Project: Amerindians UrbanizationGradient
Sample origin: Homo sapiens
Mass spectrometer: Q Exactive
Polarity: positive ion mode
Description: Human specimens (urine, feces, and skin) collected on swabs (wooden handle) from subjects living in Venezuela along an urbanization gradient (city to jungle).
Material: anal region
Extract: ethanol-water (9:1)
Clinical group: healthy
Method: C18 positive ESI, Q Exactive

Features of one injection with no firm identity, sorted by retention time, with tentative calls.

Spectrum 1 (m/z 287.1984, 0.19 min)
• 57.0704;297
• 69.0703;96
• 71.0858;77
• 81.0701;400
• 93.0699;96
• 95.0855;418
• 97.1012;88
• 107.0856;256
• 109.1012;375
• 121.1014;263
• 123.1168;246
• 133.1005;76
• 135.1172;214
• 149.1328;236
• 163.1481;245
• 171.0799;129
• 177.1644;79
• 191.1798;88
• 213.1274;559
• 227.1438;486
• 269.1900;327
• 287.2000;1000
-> Ion formula C17H28NaO2+; adduct and structure open. This ion alone may not settle the call.
Peaks:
- 287.2000: C17H28NaO2+ precursor
- 191.1798: C14H23+
- 177.1644: C13H21+
- 163.1481: C12H19+
- 149.1328: C11H17+
- 135.1172: C10H15+
- 123.1168: C9H15+
- 109.1012: C8H13+
- 107.0856: C8H11+
- 97.1012: C7H13+
- 95.0855: C7H11+
- 93.0699: C7H9+
- 81.0701: C6H9+
- 71.0858: C5H11+
- 69.0703: C5H9+
- 57.0704: C4H9+

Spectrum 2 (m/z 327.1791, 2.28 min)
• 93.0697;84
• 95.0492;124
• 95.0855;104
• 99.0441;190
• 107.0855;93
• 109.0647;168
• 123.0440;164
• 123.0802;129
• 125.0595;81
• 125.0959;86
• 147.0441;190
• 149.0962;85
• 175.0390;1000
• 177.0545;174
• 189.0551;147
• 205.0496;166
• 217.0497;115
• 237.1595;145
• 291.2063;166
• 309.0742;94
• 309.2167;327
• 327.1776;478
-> Tentative composition C15H28NaO6+. This ion alone may not settle the call.

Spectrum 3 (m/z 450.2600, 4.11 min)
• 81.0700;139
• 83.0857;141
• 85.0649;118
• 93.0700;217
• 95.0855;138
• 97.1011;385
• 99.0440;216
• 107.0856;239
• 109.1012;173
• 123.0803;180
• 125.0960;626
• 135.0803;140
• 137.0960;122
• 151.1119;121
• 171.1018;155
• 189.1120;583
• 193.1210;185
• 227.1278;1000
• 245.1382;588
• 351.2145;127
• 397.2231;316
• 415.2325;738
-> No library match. No confident formula. Low-mass fragments fit 151.1119 C10H15O+, 109.1012 C8H13+, 107.0856 C8H11+, 97.1011 C7H13+, 95.0855 C7H11+, 93.0700 C7H9+, 83.0857 C6H11+, 81.0700 C6H9+.

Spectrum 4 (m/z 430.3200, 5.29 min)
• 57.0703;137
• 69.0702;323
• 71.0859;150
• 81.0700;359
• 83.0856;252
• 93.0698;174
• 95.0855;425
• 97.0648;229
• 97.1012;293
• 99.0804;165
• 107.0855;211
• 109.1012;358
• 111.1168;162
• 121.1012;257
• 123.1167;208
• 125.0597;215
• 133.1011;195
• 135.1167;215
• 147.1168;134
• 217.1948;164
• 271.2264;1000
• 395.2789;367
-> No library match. No confident formula. Low-mass fragments fit 147.1168 C11H15+, 135.1167 C10H15+, 123.1167 C9H15+, 111.1168 C8H15+, 109.1012 C8H13+, 107.0855 C8H11+, 97.1012 C7H13+, 95.0855 C7H11+, 93.0698 C7H9+, 83.0856 C6H11+, 81.0700 C6H9+, 71.0859 C5H11+, 69.0702 C5H9+, 57.0703 C4H9+.

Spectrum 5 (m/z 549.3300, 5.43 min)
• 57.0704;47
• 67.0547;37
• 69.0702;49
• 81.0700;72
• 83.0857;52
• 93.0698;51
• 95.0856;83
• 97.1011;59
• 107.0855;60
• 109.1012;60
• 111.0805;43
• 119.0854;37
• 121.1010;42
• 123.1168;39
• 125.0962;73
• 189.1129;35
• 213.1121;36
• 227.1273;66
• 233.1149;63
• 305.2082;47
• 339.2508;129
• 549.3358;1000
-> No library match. No confident formula. Low-mass fragments fit 123.1168 C9H15+, 119.0854 C9H11+, 109.1012 C8H13+, 107.0855 C8H11+, 97.1011 C7H13+, 95.0856 C7H11+, 93.0698 C7H9+, 83.0857 C6H11+, 81.0700 C6H9+, 69.0702 C5H9+, 67.0547 C5H7+, 57.0704 C4H9+.

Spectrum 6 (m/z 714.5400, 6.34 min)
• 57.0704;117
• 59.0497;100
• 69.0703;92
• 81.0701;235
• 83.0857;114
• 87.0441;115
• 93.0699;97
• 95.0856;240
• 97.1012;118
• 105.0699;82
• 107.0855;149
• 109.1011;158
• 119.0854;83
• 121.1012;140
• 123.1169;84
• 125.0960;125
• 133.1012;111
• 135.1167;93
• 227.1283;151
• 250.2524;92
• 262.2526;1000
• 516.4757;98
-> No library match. Formula candidates: C40H77NO7P+, score 0.51. The first would be C40H76NO7P as [M+H]+. Assuming C40H77NO7P+: fragment formulas: 516.4757 C34H62NO2+, 262.2526 C18H32N+, 250.2524 C17H32N+, 227.1283 C12H19O4+, 135.1167 C10H15+, 123.1169 C9H15+, 119.0854 C9H11+, 109.1011 C8H13+, 107.0855 C8H11+, 105.0699 C8H9+, 97.1012 C7H13+, 95.0856 C7H11+, 93.0699 C7H9+, 87.0441 C4H7O2+, 83.0857 C6H11+, 81.0701 C6H9+, 69.0703 C5H9+, 59.0497 C3H7O+, 57.0704 C4H9+.

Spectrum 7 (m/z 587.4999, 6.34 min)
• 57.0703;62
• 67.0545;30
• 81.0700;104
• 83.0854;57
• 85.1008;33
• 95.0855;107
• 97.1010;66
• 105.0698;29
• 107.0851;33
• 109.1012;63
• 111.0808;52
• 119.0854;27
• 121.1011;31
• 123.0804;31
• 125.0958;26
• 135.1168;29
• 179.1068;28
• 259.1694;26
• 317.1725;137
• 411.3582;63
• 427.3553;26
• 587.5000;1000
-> Ion formula C36H68NaO4+; adduct and structure open. This ion alone may not settle the call.
Peaks:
- 587.5000: C36H68NaO4+ precursor
- 427.3553: C27H48NaO2+
- 411.3582: C27H48NaO+
- 179.1068: C11H15O2+
- 135.1168: C10H15+
- 119.0854: C9H11+
- 111.0808: C7H11O+
- 109.1012: C8H13+
- 107.0851: C8H11+
- 105.0698: C8H9+
- 97.1010: C7H13+
- 95.0855: C7H11+
- 85.1008: C6H13+
- 83.0854: C6H11+
- 81.0700: C6H9+
- 67.0545: C5H7+
- 57.0703: C4H9+

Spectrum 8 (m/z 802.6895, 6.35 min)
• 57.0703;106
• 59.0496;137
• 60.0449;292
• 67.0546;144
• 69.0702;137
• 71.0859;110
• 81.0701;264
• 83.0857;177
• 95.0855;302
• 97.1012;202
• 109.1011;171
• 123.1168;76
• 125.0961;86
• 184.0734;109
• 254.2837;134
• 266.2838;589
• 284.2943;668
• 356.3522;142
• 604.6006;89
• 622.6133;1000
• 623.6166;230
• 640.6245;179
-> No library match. No confident formula. Low-mass fragments fit 123.1168 C9H15+, 109.1011 C8H13+, 97.1012 C7H13+, 95.0855 C7H11+, 83.0857 C6H11+, 81.0701 C6H9+, 71.0859 C5H11+, 69.0702 C5H9+, 67.0546 C5H7+, 60.0449 C2H6NO+, 59.0496 C3H7O+, 57.0703 C4H9+.

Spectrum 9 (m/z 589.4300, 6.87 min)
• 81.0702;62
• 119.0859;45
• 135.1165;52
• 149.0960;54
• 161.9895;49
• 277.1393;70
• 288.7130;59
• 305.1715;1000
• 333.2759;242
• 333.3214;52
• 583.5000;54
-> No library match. No confident formula. Low-mass fragments fit 135.1165 C10H15+, 81.0702 C6H9+.

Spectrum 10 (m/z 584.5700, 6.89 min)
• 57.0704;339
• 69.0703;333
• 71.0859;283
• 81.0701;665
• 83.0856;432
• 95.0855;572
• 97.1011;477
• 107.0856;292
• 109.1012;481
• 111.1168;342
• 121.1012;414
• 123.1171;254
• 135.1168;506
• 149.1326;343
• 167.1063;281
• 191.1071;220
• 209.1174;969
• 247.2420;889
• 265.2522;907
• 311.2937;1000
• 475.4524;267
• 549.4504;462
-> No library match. No confident formula. Low-mass fragments fit 149.1326 C11H17+, 135.1168 C10H15+, 123.1171 C9H15+, 111.1168 C8H15+, 109.1012 C8H13+, 107.0856 C8H11+, 97.1011 C7H13+, 95.0855 C7H11+, 83.0856 C6H11+, 81.0701 C6H9+, 71.0859 C5H11+, 69.0703 C5H9+, 57.0704 C4H9+.

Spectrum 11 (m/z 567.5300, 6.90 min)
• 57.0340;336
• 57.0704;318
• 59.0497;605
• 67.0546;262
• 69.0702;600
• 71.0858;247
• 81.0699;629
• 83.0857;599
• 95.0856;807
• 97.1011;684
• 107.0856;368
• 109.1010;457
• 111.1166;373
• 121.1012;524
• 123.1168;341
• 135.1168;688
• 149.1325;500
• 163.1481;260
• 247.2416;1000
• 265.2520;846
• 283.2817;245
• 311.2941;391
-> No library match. No confident formula. Low-mass fragments fit 163.1481 C12H19+, 149.1325 C11H17+, 135.1168 C10H15+, 123.1168 C9H15+, 111.1166 C8H15+, 109.1010 C8H13+, 107.0856 C8H11+, 97.1011 C7H13+, 95.0856 C7H11+, 83.0857 C6H11+, 81.0699 C6H9+, 71.0858 C5H11+, 69.0702 C5H9+, 67.0546 C5H7+, 59.0497 C3H7O+, 57.0704 C4H9+, 57.0340 C3H5O+.

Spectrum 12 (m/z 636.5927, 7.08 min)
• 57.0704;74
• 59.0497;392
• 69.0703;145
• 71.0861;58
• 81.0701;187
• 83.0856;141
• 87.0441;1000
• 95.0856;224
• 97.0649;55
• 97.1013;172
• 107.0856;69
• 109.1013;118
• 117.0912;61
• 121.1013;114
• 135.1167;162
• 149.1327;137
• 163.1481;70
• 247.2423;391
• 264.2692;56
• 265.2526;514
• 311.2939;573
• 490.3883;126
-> Tentative composition C40H78NO4+.
Peaks:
- 311.2939: C20H39O2+
- 265.2526: C18H33O+
- 264.2692: C18H34N+
- 247.2423: C18H31+
- 163.1481: C12H19+
- 149.1327: C11H17+
- 135.1167: C10H15+
- 117.0912: C6H13O2+
- 109.1013: C8H13+
- 107.0856: C8H11+
- 97.1013: C7H13+
- 97.0649: C6H9O+
- 95.0856: C7H11+
- 87.0441: C4H7O2+
- 83.0856: C6H11+
- 81.0701: C6H9+
- 71.0861: C5H11+
- 69.0703: C5H9+
- 59.0497: C3H7O+
- 57.0704: C4H9+

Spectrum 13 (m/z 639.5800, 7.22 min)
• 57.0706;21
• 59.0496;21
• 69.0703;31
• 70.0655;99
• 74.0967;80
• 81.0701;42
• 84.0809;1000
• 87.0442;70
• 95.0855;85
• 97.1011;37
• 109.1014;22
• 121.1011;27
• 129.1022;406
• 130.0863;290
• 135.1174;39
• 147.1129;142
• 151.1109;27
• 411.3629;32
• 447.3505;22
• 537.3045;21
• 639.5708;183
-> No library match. Formula candidates: C42H75N2O2+, score 0.28. Low-mass fragments fit 147.1129 C6H15N2O2+, 95.0855 C7H11+, 87.0442 C4H7O2+, 84.0809 C5H10N+, 74.0967 C4H12N+, 70.0655 C4H8N+. Possible markers: 84.0809 (lysine or pipecolate immonium).

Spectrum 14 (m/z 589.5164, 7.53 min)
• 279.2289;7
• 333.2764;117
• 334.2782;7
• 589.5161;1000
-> C36H70NaO4+; most likely C36H70O4 as [M+Na]+. No structure assigned. A better scan would help confirm this.
Possible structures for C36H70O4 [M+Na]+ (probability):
- 12-hexadecanoyloxyicosanoic acid, CCCCCCCCCCCCCCCC(=O)OC(CCCCCCCC)CCCCCCCCCCC(=O)O (0.08)
- 9-hexadecanoyloxyicosanoic acid, CCCCCCCCCCCCCCCC(=O)OC(CCCCCCCCCCC)CCCCCCCC(=O)O (0.07)
- CCCCCCCCCCCCCCCC(=O)OC(O)(O)C=C(C)CCCC(C)CCCC(C)CCCC(C)C (0.04)
- 3-hexadecanoyloxybutyl hexadecanoate, CCCCCCCCCCCCCCCC(=O)OCCC(C)OC(=O)CCCCCCCCCCCCCCC (0.04)
- 5-hexadecanoyloxyicosanoic acid, CCCCCCCCCCCCCCCC(=O)OC(CCCCCCCCCCCCCCC)CCCC(=O)O (0.04)
- not listed (0.73)
Peaks:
- 589.5161: C36H70NaO4+ precursor
- 333.2764: C20H38NaO2+
- 279.2289: C16H32NaO2+

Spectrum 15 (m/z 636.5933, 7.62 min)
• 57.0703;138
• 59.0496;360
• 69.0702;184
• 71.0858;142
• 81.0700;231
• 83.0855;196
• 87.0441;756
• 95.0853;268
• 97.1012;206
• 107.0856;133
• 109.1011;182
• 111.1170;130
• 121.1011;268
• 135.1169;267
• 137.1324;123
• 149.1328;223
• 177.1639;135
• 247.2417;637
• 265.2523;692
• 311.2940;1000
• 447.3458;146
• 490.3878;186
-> Tentative composition C40H78NO4+.
Peaks:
- 311.2940: C20H39O2+
- 265.2523: C18H33O+
- 247.2417: C18H31+
- 177.1639: C13H21+
- 149.1328: C11H17+
- 137.1324: C10H17+
- 135.1169: C10H15+
- 111.1170: C8H15+
- 109.1011: C8H13+
- 107.0856: C8H11+
- 97.1012: C7H13+
- 95.0853: C7H11+
- 87.0441: C4H7O2+
- 83.0855: C6H11+
- 81.0700: C6H9+
- 71.0858: C5H11+
- 69.0702: C5H9+
- 59.0496: C3H7O+
- 57.0703: C4H9+

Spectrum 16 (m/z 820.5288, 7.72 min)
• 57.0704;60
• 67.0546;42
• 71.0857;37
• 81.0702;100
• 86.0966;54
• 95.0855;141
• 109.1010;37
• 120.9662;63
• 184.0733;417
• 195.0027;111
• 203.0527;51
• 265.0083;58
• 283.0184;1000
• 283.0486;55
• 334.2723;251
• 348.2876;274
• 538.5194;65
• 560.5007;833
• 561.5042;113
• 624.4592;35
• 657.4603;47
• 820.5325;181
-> C40H80NNaO12P+; most likely C40H80NO12P as [M+Na]+. No structure assigned.
Peaks:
- 820.5325: C40H80NNaO12P+ precursor
- 538.5194: C34H68NO3+
- 348.2876: C20H39NNaO2+
- 283.0184: C6H13NaO9P+
- 265.0083: C6H11NaO8P+
- 203.0527: C6H12NaO6+
- 195.0027: C3H9NaO6P+
- 95.0855: C7H11+
- 86.0966: C5H12N+
- 81.0702: C6H9+
- 67.0546: C5H7+
- 57.0704: C4H9+
